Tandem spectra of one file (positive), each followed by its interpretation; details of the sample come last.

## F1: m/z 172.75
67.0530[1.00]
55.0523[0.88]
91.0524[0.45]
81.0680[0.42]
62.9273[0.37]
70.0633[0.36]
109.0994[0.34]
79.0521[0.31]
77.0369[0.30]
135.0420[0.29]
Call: Formula: undetermined. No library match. Elutes at 17.4 min.

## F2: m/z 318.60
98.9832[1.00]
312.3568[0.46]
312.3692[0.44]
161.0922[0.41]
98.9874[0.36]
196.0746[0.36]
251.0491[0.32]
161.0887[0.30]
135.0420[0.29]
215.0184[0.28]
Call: Formula: undetermined. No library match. Elutes at 17.4 min.

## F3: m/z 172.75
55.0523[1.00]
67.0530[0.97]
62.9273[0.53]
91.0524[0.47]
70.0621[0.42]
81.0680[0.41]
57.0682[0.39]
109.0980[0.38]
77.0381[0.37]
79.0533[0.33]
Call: Formula: undetermined. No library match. Elutes at 17.4 min.

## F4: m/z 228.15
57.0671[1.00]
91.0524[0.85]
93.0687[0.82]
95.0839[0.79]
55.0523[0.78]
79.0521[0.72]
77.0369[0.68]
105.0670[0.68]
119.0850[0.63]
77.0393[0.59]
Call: Formula: undetermined. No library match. Elutes at 17.4 min.

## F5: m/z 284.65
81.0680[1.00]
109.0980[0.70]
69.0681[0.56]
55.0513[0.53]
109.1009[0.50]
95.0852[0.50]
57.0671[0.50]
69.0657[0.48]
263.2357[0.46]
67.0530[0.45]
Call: Formula: undetermined. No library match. Elutes at 17.4 min.

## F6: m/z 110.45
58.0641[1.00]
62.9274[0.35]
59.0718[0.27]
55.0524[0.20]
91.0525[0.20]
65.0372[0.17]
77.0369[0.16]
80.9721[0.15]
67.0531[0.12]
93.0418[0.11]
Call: Formula: undetermined. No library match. Elutes at 17.5 min.

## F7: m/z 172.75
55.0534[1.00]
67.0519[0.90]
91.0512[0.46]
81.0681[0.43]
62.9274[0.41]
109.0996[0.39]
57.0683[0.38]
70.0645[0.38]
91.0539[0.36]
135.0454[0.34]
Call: Formula: undetermined. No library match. Elutes at 17.5 min.

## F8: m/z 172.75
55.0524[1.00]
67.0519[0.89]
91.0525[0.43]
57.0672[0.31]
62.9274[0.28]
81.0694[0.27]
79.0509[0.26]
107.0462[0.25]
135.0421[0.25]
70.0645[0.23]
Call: Formula: undetermined. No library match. Elutes at 17.5 min.

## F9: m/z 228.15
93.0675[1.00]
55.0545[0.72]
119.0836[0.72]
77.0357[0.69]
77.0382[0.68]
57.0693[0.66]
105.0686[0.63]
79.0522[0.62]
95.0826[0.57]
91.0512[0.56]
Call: Fragments with one fitting formula: 77.0382 C6H5+, 55.0545 C4H7+. Formula: undetermined. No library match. Elutes at 17.5 min.

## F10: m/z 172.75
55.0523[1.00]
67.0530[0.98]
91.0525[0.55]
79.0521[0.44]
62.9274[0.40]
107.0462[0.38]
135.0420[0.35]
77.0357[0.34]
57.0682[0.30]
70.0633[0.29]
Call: Formula: undetermined. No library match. Elutes at 17.5 min.

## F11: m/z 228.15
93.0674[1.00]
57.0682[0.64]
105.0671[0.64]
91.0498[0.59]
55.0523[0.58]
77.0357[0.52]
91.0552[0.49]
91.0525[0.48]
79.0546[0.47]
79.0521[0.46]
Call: Fragments with one fitting formula: 79.0546 C6H7+. Formula: undetermined. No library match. Elutes at 17.5 min.

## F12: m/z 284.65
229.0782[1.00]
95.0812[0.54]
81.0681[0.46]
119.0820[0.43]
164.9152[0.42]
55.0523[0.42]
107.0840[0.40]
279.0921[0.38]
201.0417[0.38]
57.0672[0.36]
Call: Formula: undetermined. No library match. Elutes at 17.5 min.

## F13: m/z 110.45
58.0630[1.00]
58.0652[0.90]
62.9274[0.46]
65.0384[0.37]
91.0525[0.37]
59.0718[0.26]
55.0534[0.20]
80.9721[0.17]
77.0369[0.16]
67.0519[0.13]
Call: Formula: undetermined. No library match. Elutes at 17.5 min.

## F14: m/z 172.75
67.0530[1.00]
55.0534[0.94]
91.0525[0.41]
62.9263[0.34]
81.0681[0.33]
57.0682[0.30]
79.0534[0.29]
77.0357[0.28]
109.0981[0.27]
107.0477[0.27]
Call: Formula: undetermined. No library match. Elutes at 17.5 min.

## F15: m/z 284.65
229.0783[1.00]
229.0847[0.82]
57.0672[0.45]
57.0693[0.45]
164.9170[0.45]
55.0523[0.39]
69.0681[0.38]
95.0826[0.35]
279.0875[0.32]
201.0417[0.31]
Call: Formula: undetermined. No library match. Elutes at 17.5 min.

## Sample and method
Organism listed for the study: Water
Material: river water passive sampler extract
Method: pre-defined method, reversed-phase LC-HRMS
